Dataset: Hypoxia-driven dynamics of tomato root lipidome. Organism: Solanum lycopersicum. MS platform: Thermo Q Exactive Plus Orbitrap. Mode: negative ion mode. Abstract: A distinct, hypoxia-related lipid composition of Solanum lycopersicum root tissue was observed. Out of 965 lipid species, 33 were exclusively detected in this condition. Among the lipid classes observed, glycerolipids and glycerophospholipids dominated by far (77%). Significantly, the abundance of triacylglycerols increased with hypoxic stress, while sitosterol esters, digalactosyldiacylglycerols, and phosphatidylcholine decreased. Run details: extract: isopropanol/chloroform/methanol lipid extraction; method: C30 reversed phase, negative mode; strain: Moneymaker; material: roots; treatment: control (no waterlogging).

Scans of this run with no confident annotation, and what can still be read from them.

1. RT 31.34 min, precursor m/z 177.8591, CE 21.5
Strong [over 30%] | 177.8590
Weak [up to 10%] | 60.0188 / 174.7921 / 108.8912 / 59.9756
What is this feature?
Likely inorganic or metal-containing ion. Confidence 0.65.

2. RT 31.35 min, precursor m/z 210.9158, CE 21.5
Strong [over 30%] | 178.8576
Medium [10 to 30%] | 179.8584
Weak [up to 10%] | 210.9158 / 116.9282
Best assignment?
Likely inorganic or metal-containing ion. Confidence 0.80. The spectrum may be mixed.

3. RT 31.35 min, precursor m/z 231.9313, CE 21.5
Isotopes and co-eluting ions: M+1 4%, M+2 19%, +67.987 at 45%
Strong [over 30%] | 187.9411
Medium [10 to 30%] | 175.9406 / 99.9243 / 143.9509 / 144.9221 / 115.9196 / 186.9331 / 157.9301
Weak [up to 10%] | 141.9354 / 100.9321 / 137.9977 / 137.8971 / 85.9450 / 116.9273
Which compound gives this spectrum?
Likely inorganic or metal-containing ion. Confidence 0.80.

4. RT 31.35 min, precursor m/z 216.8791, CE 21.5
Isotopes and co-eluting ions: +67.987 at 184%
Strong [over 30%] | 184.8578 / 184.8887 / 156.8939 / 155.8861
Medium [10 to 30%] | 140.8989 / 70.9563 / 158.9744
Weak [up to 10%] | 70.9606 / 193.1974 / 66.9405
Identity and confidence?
Likely inorganic or metal-containing ion. Confidence 0.80.

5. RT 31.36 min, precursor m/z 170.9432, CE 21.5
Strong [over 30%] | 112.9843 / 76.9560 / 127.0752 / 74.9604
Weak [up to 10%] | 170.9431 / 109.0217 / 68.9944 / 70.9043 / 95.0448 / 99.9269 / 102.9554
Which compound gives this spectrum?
Likely inorganic or metal-containing ion. Confidence 0.80. The spectrum may be mixed.

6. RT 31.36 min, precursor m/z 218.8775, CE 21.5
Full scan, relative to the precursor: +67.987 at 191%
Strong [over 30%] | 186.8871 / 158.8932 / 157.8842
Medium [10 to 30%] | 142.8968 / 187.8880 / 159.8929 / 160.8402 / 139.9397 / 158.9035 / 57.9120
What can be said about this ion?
Likely inorganic or metal-containing ion. Confidence 0.80.

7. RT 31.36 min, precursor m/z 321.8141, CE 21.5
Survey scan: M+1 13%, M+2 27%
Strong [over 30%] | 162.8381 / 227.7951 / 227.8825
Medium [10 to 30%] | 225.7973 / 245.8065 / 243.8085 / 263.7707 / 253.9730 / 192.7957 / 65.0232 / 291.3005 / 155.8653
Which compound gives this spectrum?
Likely inorganic or metal-containing ion. Confidence 0.80.

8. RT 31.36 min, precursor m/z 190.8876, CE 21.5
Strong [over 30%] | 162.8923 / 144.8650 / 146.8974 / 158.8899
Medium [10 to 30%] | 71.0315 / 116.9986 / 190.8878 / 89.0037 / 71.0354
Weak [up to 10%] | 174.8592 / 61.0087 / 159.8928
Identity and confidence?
Likely inorganic or metal-containing ion. Confidence 0.80. The spectrum may be mixed.

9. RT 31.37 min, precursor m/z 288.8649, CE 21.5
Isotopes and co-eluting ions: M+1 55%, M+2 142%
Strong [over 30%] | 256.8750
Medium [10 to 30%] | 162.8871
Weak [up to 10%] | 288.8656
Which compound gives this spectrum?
Likely inorganic or metal-containing ion. Confidence 0.65.

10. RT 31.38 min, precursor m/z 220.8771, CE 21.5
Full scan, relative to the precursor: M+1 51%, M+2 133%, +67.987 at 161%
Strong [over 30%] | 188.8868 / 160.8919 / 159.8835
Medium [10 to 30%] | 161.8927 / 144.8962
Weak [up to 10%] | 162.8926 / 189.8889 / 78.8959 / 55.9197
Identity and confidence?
Likely inorganic or metal-containing ion. Confidence 0.80.

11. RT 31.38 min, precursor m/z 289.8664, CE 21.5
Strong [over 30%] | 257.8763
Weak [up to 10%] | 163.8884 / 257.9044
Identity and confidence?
Likely inorganic or metal-containing ion. A better scan would help confirm this. Confidence 0.78.

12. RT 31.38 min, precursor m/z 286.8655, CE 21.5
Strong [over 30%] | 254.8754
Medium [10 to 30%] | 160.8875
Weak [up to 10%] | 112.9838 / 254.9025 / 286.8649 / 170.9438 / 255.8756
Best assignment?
Likely inorganic or metal-containing ion. A better scan would help confirm this. Confidence 0.78.

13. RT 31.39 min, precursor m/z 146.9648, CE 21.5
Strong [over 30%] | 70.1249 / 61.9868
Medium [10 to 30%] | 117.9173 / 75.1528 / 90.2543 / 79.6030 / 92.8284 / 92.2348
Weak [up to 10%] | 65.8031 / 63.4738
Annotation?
Likely inorganic or metal-containing ion. A better scan would help confirm this. Confidence 0.78. The spectrum may be mixed.

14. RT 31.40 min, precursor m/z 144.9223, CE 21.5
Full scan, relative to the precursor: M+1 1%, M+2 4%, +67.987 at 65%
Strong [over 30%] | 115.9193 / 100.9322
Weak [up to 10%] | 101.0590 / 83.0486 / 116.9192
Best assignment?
Likely inorganic or metal-containing ion. Confidence 0.80.

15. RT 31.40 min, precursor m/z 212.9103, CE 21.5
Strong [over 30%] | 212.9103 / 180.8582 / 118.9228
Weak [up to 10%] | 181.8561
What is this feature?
Likely inorganic or metal-containing ion. Confidence 0.80.

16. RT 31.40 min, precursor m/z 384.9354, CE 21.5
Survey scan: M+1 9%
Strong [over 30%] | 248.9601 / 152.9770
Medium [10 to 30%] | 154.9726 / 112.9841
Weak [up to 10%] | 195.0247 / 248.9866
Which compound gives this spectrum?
Likely inorganic or metal-containing ion. Confidence 0.80.

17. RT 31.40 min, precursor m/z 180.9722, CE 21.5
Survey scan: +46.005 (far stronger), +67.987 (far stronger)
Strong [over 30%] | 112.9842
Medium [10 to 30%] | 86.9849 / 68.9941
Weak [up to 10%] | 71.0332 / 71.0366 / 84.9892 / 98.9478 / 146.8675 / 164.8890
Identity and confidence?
Likely inorganic or metal-containing ion. Confidence 0.80.

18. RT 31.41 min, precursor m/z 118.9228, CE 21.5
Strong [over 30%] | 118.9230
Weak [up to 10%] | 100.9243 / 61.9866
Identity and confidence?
Likely inorganic or metal-containing ion. A better scan would help confirm this. Confidence 0.78. The spectrum may be mixed.

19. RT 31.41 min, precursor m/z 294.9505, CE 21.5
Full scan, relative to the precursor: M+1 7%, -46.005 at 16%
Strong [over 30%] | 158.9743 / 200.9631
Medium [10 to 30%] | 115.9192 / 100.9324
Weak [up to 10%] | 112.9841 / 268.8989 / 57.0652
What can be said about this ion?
Likely inorganic or metal-containing ion. Confidence 0.80.

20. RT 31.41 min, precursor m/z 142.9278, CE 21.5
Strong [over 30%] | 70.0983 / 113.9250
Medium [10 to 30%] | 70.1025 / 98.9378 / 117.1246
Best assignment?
Likely inorganic or metal-containing ion. A better scan would help confirm this. Confidence 0.78. The spectrum may be mixed.

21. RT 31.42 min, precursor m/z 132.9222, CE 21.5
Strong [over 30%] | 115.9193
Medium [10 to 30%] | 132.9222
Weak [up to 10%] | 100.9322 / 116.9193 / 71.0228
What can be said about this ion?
Likely inorganic or metal-containing ion. A better scan would help confirm this. Confidence 0.77.

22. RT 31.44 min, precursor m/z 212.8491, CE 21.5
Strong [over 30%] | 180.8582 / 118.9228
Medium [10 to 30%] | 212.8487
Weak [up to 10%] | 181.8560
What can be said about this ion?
Likely inorganic or metal-containing ion. Confidence 0.80. The spectrum may be mixed.

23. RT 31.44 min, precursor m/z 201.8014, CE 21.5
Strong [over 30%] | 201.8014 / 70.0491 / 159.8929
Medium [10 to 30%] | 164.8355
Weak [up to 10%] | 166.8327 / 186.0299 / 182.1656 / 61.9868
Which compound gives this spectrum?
Likely inorganic or metal-containing ion. Confidence 0.80.

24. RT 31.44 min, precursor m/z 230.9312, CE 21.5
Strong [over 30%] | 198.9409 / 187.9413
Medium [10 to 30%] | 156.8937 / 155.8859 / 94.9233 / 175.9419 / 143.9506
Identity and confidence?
Likely inorganic or metal-containing ion. Confidence 0.80.

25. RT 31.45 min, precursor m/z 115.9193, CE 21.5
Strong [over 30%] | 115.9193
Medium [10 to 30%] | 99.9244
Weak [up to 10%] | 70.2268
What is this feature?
Likely inorganic or metal-containing ion. A better scan would help confirm this. Confidence 0.78.

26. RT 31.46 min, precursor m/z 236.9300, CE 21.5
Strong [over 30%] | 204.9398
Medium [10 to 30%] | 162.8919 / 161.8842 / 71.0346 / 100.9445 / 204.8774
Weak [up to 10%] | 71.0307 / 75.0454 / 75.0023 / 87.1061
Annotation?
Likely inorganic or metal-containing ion. Confidence 0.80.

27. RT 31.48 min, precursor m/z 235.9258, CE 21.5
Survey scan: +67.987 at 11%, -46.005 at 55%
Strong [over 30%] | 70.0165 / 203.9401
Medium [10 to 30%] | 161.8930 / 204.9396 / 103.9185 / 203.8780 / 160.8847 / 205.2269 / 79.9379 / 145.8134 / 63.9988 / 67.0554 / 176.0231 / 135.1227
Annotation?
Likely inorganic or metal-containing ion. A better scan would help confirm this. Confidence 0.78.

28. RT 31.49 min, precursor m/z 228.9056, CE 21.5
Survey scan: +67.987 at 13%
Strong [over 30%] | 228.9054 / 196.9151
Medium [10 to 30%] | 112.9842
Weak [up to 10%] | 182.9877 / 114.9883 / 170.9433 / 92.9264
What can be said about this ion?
Likely inorganic or metal-containing ion. Confidence 0.80.

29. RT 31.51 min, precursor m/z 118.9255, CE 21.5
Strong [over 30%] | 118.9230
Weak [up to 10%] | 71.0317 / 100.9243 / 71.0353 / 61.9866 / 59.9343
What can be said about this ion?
Likely inorganic or metal-containing ion. A better scan would help confirm this. Confidence 0.78. The spectrum may be mixed.
